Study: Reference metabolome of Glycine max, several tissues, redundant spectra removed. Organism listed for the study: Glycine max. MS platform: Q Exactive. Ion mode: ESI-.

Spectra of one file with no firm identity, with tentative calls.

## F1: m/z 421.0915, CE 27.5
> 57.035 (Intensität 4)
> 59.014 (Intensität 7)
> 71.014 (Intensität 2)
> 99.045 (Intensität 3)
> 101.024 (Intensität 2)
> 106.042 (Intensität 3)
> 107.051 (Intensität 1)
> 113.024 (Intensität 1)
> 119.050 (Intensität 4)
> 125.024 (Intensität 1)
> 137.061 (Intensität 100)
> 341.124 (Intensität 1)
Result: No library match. Ranked ion formulas (unconfirmed): C16H22O11P- (score 0.32, explains 100%); C23H17O8- (score 0.28, explains 96%); C17H18N4O7P- (score 0.17, explains 100%). By mass alone: 137.061 C8H9O2-, 59.014 C2H3O2-.

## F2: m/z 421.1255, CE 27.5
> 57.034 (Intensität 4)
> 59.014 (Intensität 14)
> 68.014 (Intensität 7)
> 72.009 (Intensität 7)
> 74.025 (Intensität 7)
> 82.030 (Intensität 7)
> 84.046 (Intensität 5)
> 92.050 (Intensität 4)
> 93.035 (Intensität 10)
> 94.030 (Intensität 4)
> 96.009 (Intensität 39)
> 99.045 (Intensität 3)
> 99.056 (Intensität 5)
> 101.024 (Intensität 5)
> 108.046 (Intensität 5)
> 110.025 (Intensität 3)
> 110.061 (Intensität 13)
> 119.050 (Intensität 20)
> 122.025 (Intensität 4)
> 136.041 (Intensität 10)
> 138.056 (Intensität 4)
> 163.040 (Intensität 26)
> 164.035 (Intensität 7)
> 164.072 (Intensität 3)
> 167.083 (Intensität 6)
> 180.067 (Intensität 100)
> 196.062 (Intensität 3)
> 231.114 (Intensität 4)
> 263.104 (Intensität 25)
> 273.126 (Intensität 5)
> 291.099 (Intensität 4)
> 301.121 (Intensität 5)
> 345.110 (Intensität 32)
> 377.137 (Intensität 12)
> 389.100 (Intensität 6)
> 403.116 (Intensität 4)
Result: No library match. Ranked ion formulas (unconfirmed): C20H25N2O4S2- (score 0.32, explains 97%). By mass alone: 167.083 C8H11N2O2-, 110.061 C6H8NO-, 99.056 C4H7N2O-, 96.009 C4H2NO2-, 93.035 C6H5O-, 82.030 C4H4NO-, 74.025 C2H4NO2-, 72.009 C2H2NO2-, 68.014 C3H2NO-, 59.014 C2H3O2-.

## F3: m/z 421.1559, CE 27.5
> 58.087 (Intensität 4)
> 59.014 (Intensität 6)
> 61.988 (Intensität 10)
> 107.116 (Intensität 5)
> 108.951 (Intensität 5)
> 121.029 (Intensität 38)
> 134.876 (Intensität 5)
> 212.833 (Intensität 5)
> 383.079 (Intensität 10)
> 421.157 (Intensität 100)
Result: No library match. Ranked ion formulas (unconfirmed): C27H21N2O3- (score 0.50, explains 46%). By mass alone: 59.014 C2H3O2-.
